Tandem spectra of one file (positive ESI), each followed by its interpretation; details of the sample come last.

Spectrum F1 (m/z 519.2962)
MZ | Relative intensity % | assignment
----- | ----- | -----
83.0479 | 17 | C5H7O+
107.0482 | 13 | C7H7O+
193.1576 | 12 | C13H21O+
219.1366 | 11 | C14H19O2+
253.1926 | 14 | C19H25+
271.2045 | 29 | C19H27O+
281.1891 | 31 | C20H25O+
299.1998 | 100 | C20H27O2+
300.2037 | 23 | 
317.2109 | 25 | C20H29O3+
371.2552 | 14 | C24H35O3+
399.2529 | 19 | C25H35O4+
417.2596 | 10 | C25H37O5+
459.2703 | 17 | C27H39O6+ loss of C2H4O2
Identity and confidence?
Likely formula C29H42O8 ([M+H]+, ion C29H43O8+). Retention 330 s.

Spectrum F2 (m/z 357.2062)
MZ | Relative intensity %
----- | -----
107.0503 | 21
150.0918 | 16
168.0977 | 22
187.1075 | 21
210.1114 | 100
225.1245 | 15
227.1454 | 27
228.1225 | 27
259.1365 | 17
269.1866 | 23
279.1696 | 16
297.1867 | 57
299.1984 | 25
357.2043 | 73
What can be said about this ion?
The ion is C22H29O4+. A better scan would help confirm this. Some main peaks are unassigned, so the spectrum may be mixed. Retention 289 s.

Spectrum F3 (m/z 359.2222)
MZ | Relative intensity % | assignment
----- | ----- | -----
107.0493 | 100 | C7H7O+
109.0644 | 9 | C7H9O+
121.0978 | 9 | 
136.1242 | 10 | 
163.0732 | 28 | C10H11O2+
163.1145 | 13 | 
176.1533 | 10 | 
193.1589 | 16 | C13H21O+
219.1380 | 26 | C14H19O2+
226.1688 | 9 | 
281.1862 | 29 | C20H25O+ loss of C2H6O3
299.1993 | 77 | C20H27O2+ loss of C2H4O2
300.2003 | 16 | 
359.2260 | 16 | 
What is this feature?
Tentative composition C22H31O4+. Retention 340 s.
Structure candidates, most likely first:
  CC(=O)OC1(C(C)=O)CCC2C3CCC4=CC(=O)CCC4C3CCC21C as [M+H]+ (0.14)
  C=C1C(=O)C23C(O)CC4C(C)(C)CCC(OC(C)=O)C4(C)C2CCC1C3O as [M+H-H2O]+ (0.03)
  not listed (0.83)

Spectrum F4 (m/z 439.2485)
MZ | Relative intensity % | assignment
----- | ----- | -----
105.0336 | 47 | C7H5O+
137.1320 | 24 | C10H17+
175.1470 | 22 | C13H19+
191.1109 | 21 | 
191.1452 | 24 | 
193.1560 | 46 | 
271.2066 | 49 | C19H27O+
281.1916 | 31 | C20H25O+
289.2140 | 26 | C19H29O2+
299.2008 | 100 | C20H27O2+
317.2125 | 57 | C20H29O3+
318.2192 | 24 | 
421.3499 | 24 | 
439.2431 | 20 | C27H35O5+ precursor
Which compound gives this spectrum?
Tentative composition C27H35O5+. Retention 336 s.

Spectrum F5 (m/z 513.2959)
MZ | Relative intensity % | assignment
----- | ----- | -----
88.0764 | 33 | C4H10NO+
159.1180 | 26 | C12H15+
161.0964 | 35 | C11H13O+
179.1062 | 27 | C11H15O2+
239.1472 | 26 | C10H23O6+
253.2054 | 27 | 
279.1740 | 46 | C20H23O+
295.1706 | 96 | C20H23O2+
297.1786 | 51 | C15H25N2O4+
299.2002 | 69 | C20H27O2+
313.1777 | 100 | 
315.1925 | 50 | 
327.1984 | 53 | C21H27O3+
513.2972 | 62 | C29H41N2O6+ precursor
Which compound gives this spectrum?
Tentative composition C29H41N2O6+. Another ion of the same compound would help confirm this. Retention 316 s.

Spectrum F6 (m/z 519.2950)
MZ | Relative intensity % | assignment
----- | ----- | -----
83.0484 | 11 | C5H7O+
107.0497 | 14 | C7H7O+
219.1373 | 13 | C14H19O2+
253.1936 | 10 | C19H25+
271.2037 | 23 | C19H27O+
281.1897 | 32 | C20H25O+
282.1931 | 8 | 
299.1994 | 100 | C20H27O2+
300.2027 | 25 | 
317.2090 | 19 | C20H29O3+
359.2203 | 10 | C22H31O4+
371.2556 | 19 | C24H35O3+
399.2520 | 14 | C25H35O4+
459.2698 | 18 | C27H39O6+ loss of C2H4O2
What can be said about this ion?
Likely formula C29H42O8 ([M+H]+, ion C29H43O8+). Retention 313 s.

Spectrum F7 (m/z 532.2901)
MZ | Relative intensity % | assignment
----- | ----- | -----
83.0492 | 8 | C5H7O+
161.0961 | 8 | C11H13O+
163.1485 | 8 | C12H19+
173.0949 | 20 | C12H13O+
255.2092 | 14 | C19H27+
281.1904 | 11 | C20H25O+
283.2039 | 100 | C20H27O+
284.2051 | 22 | 
295.1693 | 25 | C20H23O2+
296.1705 | 9 | 
299.1976 | 31 | C20H27O2+
301.2162 | 17 | C20H29O2+
395.2190 | 16 | C25H31O4+
455.2402 | 8 | C27H35O6+ loss of C2H7NO2
Which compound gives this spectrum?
Likely formula C29H38O8 ([M+NH4]+, ion C29H42NO8+). Class: Prenol lipids. A better scan would help confirm this. Retention 322 s.

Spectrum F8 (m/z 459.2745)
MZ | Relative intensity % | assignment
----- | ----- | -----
83.0470 | 20 | 
107.0470 | 12 | 
133.0993 | 18 | C10H13+
165.0888 | 15 | C10H13O2+
219.1380 | 17 | C14H19O2+
271.2028 | 19 | C19H27O+
281.1885 | 39 | C20H25O+
299.1997 | 100 | C20H27O2+
300.2005 | 26 | 
313.2149 | 12 | C21H29O2+
315.1782 | 40 | C16H27O6+
399.2489 | 13 | C25H35O4+ loss of C2H4O2
441.3227 | 41 | 
459.2699 | 17 | C27H39O6+ precursor
What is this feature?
Likely formula C27H38O6 ([M+H]+, ion C27H39O6+). Retention 312 s.

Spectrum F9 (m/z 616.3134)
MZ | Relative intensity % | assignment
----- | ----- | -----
105.0333 | 15 | C7H5O+
107.0485 | 15 | C7H7O+
121.1005 | 13 | C9H13+
135.1163 | 12 | C10H15+
187.1116 | 20 | C13H15O+
213.1273 | 22 | C15H17O+
251.1783 | 14 | C19H23+
255.1375 | 26 | C17H19O2+
269.1894 | 28 | C19H25O+
279.1738 | 30 | C20H23O+
297.1845 | 100 | C20H25O2+
298.1868 | 22 | 
315.1945 | 26 | C20H27O3+
357.2047 | 45 | C22H29O4+
What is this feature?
Likely formula C33H42O10 ([M+NH4]+, ion C33H46NO10+). Retention 288 s.

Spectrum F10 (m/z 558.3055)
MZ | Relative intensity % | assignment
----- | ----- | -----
105.0328 | 27 | C7H5O+
161.0950 | 29 | C11H13O+
163.1114 | 8 | C11H15O+
187.1099 | 7 | C13H15O+
253.1931 | 14 | C19H25+
271.2060 | 15 | C19H27O+
281.1884 | 34 | C20H25O+
282.1929 | 10 | 
297.1828 | 16 | C20H25O2+
299.2003 | 100 | C20H27O2+
300.2007 | 20 | 
317.2124 | 12 | C20H29O3+
421.2349 | 8 | C27H33O4+
437.1858 | 8 | 
What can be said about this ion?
Likely formula C31H40O8 ([M+NH4]+, ion C31H44NO8+). Retention 296 s.

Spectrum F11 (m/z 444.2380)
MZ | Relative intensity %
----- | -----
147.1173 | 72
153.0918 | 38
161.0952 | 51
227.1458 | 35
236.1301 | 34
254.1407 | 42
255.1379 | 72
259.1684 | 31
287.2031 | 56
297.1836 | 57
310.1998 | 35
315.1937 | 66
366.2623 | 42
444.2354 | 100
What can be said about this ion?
Neutral losses: C5H7NO3 to 315.1937. Formula: undetermined. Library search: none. Retention 317 s.

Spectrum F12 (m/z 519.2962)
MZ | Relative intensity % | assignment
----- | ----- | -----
83.0483 | 14 | C5H7O+
107.0481 | 9 | C7H7O+
193.1585 | 10 | C13H21O+
219.1366 | 12 | C14H19O2+
253.1943 | 11 | C19H25+
271.2052 | 25 | C19H27O+
281.1888 | 29 | C20H25O+
299.1998 | 100 | C20H27O2+
300.2031 | 21 | 
317.2101 | 20 | C20H29O3+
331.2253 | 9 | C21H31O3+
371.2551 | 14 | C24H35O3+
399.2514 | 17 | C25H35O4+
459.2722 | 18 | C27H39O6+ loss of C2H4O2
Annotation?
Likely formula C29H42O8 ([M+H]+, ion C29H43O8+). Retention 328 s.

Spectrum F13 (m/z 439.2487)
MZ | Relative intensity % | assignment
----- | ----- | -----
105.0330 | 55 | C7H5O+
107.0485 | 20 | C7H7O+
127.1111 | 17 | C8H15O+
133.1046 | 19 | 
135.1183 | 19 | C10H15+
193.1600 | 28 | C13H21O+
271.2074 | 58 | C19H27O+
289.2148 | 52 | C19H29O2+
299.2018 | 100 | C20H27O2+
300.2094 | 20 | 
317.2113 | 76 | C20H29O3+
411.2585 | 16 | 
421.3576 | 22 | 
439.2472 | 29 | C27H35O5+ precursor
What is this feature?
Likely formula C27H34O5 ([M+H]+, ion C27H35O5+). Retention 335 s.

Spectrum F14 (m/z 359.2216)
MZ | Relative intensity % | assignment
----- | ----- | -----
107.0480 | 100 | C7H7O+
121.0996 | 10 | C9H13+
133.1015 | 15 | C10H13+
163.0718 | 17 | 
163.1102 | 12 | C11H15O+
173.0986 | 10 | 
173.1328 | 11 | C13H17+
191.1431 | 12 | C13H19O+
223.1510 | 10 | 
272.2140 | 11 | 
281.1912 | 26 | C20H25O+ loss of C2H6O3
299.2018 | 71 | C20H27O2+ loss of C2H4O2
318.2140 | 15 | 
359.2222 | 39 | C22H31O4+ precursor
What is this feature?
Tentative composition C22H31O4+. Retention 341 s.

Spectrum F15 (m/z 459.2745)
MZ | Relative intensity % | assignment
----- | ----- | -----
83.0483 | 17 | C5H7O+
107.0479 | 13 | C7H7O+
163.1102 | 10 | C11H15O+
193.1595 | 8 | C13H21O+
219.1372 | 12 | C14H19O2+
239.1425 | 6 | C17H19O+
253.1946 | 9 | C19H25+
271.2060 | 17 | C19H27O+
281.1903 | 20 | C20H25O+
299.1996 | 100 | C20H27O2+
300.2042 | 21 | 
317.2118 | 7 | C20H29O3+
399.2512 | 12 | C25H35O4+ loss of C2H4O2
459.2726 | 12 | C27H39O6+ precursor
What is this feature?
Likely formula C27H38O6 ([M+H]+, ion C27H39O6+). Retention 326 s.

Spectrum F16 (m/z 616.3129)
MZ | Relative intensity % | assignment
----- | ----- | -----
105.0330 | 12 | C7H5O+
107.0483 | 12 | C7H7O+
187.1116 | 16 | C13H15O+
213.1272 | 19 | C15H17O+
229.1211 | 12 | C15H17O2+
251.1785 | 12 | C19H23+
255.1374 | 25 | C17H19O2+
269.1891 | 27 | C19H25O+
279.1739 | 28 | C20H23O+
297.1845 | 100 | C20H25O2+
298.1877 | 23 | 
315.1946 | 26 | C20H27O3+
357.2049 | 51 | C22H29O4+
358.2065 | 12 | 
What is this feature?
Likely formula C33H42O10 ([M+NH4]+, ion C33H46NO10+). Retention 292 s.

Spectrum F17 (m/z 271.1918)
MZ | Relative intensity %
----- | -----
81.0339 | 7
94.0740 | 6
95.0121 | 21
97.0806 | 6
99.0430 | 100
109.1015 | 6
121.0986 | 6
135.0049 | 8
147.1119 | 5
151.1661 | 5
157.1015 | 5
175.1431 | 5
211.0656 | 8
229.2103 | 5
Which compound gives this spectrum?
Small ions: 109.1015 C8H13+. Candidate ion formulas, none certain: C15H27O4+ 0.27. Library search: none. Retention 303 s.

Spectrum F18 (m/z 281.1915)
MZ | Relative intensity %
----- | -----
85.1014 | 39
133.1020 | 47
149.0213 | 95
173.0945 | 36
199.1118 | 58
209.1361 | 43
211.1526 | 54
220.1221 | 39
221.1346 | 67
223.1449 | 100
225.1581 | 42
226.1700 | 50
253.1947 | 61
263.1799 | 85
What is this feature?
Neutral losses: H2O to 263.1799, CO to 253.1947. Small ions: 85.1014 C6H13+. Formula: undetermined. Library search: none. Retention 336 s.

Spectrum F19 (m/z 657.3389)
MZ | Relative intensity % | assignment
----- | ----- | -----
99.0799 | 14 | C6H11O+
105.0329 | 13 | C7H5O+
153.0590 | 19 | 
157.1206 | 75 | C9H17O2+
158.1216 | 17 | 
205.1616 | 17 | 
215.1451 | 14 | C15H19O+
269.1920 | 23 | C19H25O+
297.1831 | 100 | 
313.1944 | 22 | 
373.1931 | 23 | 
417.2032 | 14 | 
419.2145 | 15 | C22H31N2O6+
479.2288 | 29 | C25H35O9+
What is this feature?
Tentative composition C35H49N2O10+. Another ion of the same compound would help confirm this. Retention 288 s.

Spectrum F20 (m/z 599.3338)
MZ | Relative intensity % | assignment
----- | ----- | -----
105.0316 | 22 | C7H5O+
107.0479 | 11 | C7H7O+
133.0928 | 22 | 
177.1076 | 14 | 
225.1262 | 17 | C16H17O+
225.1644 | 11 | C17H21+
239.1423 | 17 | C17H19O+
243.1748 | 11 | C17H23O+
253.1937 | 28 | C19H25+
263.1758 | 12 | 
271.2043 | 25 | C19H27O+
281.1897 | 73 | C20H25O+
299.1970 | 100 | 
415.2495 | 20 | C25H35O5+
Which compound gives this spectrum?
Tentative composition C33H47N2O8+. Another ion of the same compound would help confirm this. Retention 331 s.

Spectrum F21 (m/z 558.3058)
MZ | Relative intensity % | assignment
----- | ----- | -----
105.0326 | 27 | C7H5O+
161.0965 | 24 | C11H13O+
163.1112 | 8 | C11H15O+
241.1588 | 9 | C17H21O+
253.1952 | 14 | C19H25+
271.2046 | 16 | C19H27O+
281.1895 | 30 | C20H25O+
282.1941 | 8 | 
295.1673 | 12 | C20H23O2+
297.1832 | 16 | C20H25O2+
299.1987 | 100 | C20H27O2+
300.2030 | 23 | 
317.2095 | 13 | C20H29O3+
421.2336 | 10 | C27H33O4+
Best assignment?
Likely formula C31H40O8 ([M+NH4]+, ion C31H44NO8+). Retention 299 s.

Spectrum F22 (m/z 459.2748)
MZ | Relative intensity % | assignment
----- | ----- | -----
83.0475 | 20 | C5H7O+
107.0475 | 13 | C7H7O+
133.1017 | 10 | C10H13+
165.1642 | 8 | C12H21+
193.1590 | 11 | C13H21O+
219.1392 | 19 | C14H19O2+
239.1416 | 7 | C17H19O+
257.1537 | 10 | C17H21O2+
271.2049 | 16 | C19H27O+
281.1882 | 24 | C20H25O+
299.1995 | 100 | C20H27O2+
300.2020 | 28 | 
399.2481 | 15 | C25H35O4+ loss of C2H4O2
459.2699 | 7 | C27H39O6+ precursor
Identity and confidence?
Likely formula C27H38O6 ([M+H]+, ion C27H39O6+). Retention 324 s.

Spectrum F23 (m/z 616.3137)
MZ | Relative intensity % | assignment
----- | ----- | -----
105.0327 | 15 | C7H5O+
107.0484 | 14 | C7H7O+
121.1012 | 13 | C9H13+
187.1115 | 19 | C13H15O+
213.1277 | 22 | C15H17O+
251.1794 | 13 | C19H23+
255.1376 | 26 | C17H19O2+
269.1895 | 30 | C19H25O+
279.1737 | 28 | C20H23O+
297.1847 | 100 | C20H25O2+
298.1875 | 24 | 
315.1945 | 28 | C20H27O3+
357.2053 | 49 | C22H29O4+
358.2080 | 13 | 
Best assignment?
Likely formula C33H42O10 ([M+NH4]+, ion C33H46NO10+). Retention 291 s.

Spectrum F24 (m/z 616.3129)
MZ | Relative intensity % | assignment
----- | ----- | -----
105.0325 | 16 | C7H5O+
107.0483 | 17 | C7H7O+
121.1004 | 13 | C9H13+
135.1168 | 13 | C10H15+
187.1119 | 20 | C13H15O+
213.1276 | 20 | C15H17O+
251.1788 | 13 | C19H23+
255.1380 | 25 | C17H19O2+
269.1893 | 30 | C19H25O+
279.1740 | 30 | C20H23O+
297.1844 | 100 | C20H25O2+
298.1875 | 22 | 
315.1946 | 28 | C20H27O3+
357.2049 | 47 | C22H29O4+
Identity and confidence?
Likely formula C33H42O10 ([M+NH4]+, ion C33H46NO10+). Retention 285 s.

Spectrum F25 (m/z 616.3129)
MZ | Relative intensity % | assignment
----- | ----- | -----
105.0326 | 12 | C7H5O+
107.0486 | 14 | C7H7O+
121.1007 | 12 | C9H13+
187.1115 | 18 | C13H15O+
213.1275 | 19 | C15H17O+
251.1784 | 13 | C19H23+
255.1378 | 25 | C17H19O2+
269.1894 | 29 | C19H25O+
279.1738 | 28 | C20H23O+
297.1848 | 100 | C20H25O2+
298.1877 | 26 | 
315.1935 | 25 | C20H27O3+
357.2054 | 52 | C22H29O4+
358.2077 | 12 | 
Which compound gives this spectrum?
Likely formula C33H42O10 ([M+NH4]+, ion C33H46NO10+). Retention 292 s.

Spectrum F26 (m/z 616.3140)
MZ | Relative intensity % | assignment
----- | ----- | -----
105.0326 | 14 | C7H5O+
107.0484 | 16 | C7H7O+
121.1008 | 14 | C9H13+
135.1168 | 12 | C10H15+
187.1116 | 19 | C13H15O+
213.1276 | 21 | C15H17O+
255.1377 | 26 | C17H19O2+
269.1898 | 29 | C19H25O+
279.1738 | 30 | C20H23O+
297.1846 | 100 | C20H25O2+
298.1874 | 22 | 
315.1949 | 26 | C20H27O3+
357.2051 | 48 | C22H29O4+
358.2082 | 13 | 
Best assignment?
Likely formula C33H42O10 ([M+NH4]+, ion C33H46NO10+). Retention 290 s.

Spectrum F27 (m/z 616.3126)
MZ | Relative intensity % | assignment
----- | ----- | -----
105.0326 | 12 | C7H5O+
107.0483 | 14 | C7H7O+
121.0999 | 12 | C9H13+
187.1112 | 17 | C13H15O+
213.1277 | 19 | C15H17O+
229.1217 | 11 | C15H17O2+
255.1377 | 25 | C17H19O2+
269.1896 | 27 | C19H25O+
279.1743 | 27 | C20H23O+
297.1841 | 100 | C20H25O2+
298.1869 | 22 | 
315.1950 | 27 | C20H27O3+
357.2047 | 52 | C22H29O4+
358.2082 | 13 | 
What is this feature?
Likely formula C33H42O10 ([M+NH4]+, ion C33H46NO10+). Retention 293 s.

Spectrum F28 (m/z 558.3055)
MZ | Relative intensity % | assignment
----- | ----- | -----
105.0333 | 19 | C7H5O+
161.0954 | 19 | C11H13O+
163.1117 | 8 | C11H15O+
253.1948 | 13 | C19H25+
267.1724 | 8 | C19H23O+
271.2046 | 14 | C19H27O+
281.1888 | 36 | C20H25O+
282.1917 | 9 | 
295.1679 | 11 | C20H23O2+
297.1820 | 12 | C20H25O2+
299.2000 | 100 | C20H27O2+
300.2030 | 23 | 
317.2085 | 11 | C20H29O3+
421.2358 | 11 | C27H33O4+
Best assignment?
Likely formula C31H40O8 ([M+NH4]+, ion C31H44NO8+). Retention 300 s.

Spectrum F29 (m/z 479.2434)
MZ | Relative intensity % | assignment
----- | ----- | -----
105.0320 | 19 | C7H5O+
107.0476 | 11 | C7H7O+
159.1179 | 11 | C12H15+
163.1487 | 11 | C12H19+
251.1794 | 13 | C19H23+
253.1925 | 21 | C19H25+
269.1867 | 16 | C19H25O+
271.2028 | 33 | C19H27O+
279.1742 | 17 | C20H23O+
281.1857 | 33 | 
297.1802 | 44 | 
299.1980 | 100 | C20H27O2+
421.2308 | 13 | 
461.2855 | 12 | 
Identity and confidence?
Tentative composition C29H35O6+. Retention 321 s.

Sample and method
Organism or sample type: Euphorbia weberbaueri
Mass spectrometer: Maxis II q-TOF
Preparation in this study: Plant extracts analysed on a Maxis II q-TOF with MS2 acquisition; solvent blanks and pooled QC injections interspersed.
Title: Various plant parts
